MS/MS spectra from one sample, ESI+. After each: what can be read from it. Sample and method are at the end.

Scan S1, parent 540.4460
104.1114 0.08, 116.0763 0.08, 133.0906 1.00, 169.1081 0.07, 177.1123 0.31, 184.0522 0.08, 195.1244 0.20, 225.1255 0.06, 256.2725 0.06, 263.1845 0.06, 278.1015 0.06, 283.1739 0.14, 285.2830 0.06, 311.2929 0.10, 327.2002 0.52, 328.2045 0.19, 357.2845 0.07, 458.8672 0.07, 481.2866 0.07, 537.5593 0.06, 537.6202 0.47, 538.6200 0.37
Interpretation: Tentative composition C28H62NO8+. A better scan would help confirm this. Much of the strong signal is not assigned to this ion. It comes off at 440 s.

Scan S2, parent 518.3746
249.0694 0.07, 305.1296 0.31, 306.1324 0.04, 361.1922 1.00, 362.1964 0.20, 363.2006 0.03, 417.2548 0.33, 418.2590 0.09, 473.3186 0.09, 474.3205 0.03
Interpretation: Candidate ion formulas, none certain: C31H53NO3P+ (score 0.09, explains 68%). It comes off at 506 s.

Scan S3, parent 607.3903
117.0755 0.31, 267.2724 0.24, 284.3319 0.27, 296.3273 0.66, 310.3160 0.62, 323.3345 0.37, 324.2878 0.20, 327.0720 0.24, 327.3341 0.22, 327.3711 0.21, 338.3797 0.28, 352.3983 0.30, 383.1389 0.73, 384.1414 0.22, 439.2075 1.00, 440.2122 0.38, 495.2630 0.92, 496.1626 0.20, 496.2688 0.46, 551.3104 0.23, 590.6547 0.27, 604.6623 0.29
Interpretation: Tentative composition C38H56O4P+. It comes off at 574 s.

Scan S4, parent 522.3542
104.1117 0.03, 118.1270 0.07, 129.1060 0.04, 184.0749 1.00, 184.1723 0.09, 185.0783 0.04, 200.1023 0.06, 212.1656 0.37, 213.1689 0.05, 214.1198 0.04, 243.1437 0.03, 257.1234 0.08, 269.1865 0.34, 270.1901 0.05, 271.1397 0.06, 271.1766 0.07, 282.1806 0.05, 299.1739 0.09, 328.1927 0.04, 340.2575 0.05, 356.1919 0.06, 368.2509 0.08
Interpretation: Composition C26H53NO7P+; not identified further. A better scan would help confirm this. It comes off at 375 s.
Assigned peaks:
  m/z 212.1656 C12H22NO2+
  m/z 184.0749 C5H15NO4P+

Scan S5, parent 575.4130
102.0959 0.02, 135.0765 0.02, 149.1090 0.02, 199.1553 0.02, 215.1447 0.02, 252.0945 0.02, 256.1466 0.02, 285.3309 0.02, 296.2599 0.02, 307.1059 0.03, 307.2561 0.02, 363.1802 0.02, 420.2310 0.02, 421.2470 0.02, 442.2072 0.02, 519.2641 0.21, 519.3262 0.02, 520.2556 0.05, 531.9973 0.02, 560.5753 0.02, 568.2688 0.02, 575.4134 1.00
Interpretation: Tentative composition C29H60NaO9+. This ion alone may not settle the call. It comes off at 421 s.

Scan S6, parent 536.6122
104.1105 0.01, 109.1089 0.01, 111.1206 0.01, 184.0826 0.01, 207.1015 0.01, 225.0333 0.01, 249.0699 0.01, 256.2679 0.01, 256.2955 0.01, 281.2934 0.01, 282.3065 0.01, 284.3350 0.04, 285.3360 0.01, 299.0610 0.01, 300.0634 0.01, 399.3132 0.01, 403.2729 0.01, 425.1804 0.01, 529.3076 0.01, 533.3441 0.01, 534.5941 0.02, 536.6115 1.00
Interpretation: Tentative composition C37H78N+. It comes off at 466 s.

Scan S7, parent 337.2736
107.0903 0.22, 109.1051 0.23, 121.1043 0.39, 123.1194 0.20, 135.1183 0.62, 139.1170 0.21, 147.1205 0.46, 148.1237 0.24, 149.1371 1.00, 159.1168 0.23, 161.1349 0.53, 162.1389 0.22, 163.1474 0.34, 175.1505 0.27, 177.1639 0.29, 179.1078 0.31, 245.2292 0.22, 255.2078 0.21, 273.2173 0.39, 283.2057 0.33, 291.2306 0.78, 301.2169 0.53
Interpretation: By mass alone: 135.1183 C10H15+. It comes off at 331 s.

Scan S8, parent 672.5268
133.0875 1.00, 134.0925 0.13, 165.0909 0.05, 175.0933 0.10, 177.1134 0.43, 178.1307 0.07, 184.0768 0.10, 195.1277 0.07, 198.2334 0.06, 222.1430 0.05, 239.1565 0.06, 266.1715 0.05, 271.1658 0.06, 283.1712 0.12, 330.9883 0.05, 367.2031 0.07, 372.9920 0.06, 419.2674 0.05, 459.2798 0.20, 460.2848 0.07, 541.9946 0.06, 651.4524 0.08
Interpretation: Tentative composition C34H74NO11+. This spectrum alone may not be enough to confirm it. It comes off at 436 s.
Possible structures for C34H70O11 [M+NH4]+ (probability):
  CCCCCCCCCCCCCCOCCOCCOCCOCCOCCOCCOCCOCCOCCOCCO 0.22
  not listed 0.78
Assigned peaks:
  m/z 459.2798 C20H43O11+
  m/z 283.1712 C19H23O2+
  m/z 184.0768 C12H10NO+
  m/z 177.1134 C8H17O4+
  m/z 165.0909 C10H13O2+
  m/z 133.0875 C6H13O3+

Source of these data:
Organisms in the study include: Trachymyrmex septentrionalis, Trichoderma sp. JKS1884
Mass spectrometer: maXis
Run details: treatment: PBS control; time: day 2; material: ants; extract: dichloromethane:methanol 2:1
Dataset: Trachymyrmex septentrionalis fungus garden - time-course colonization with JKS1884
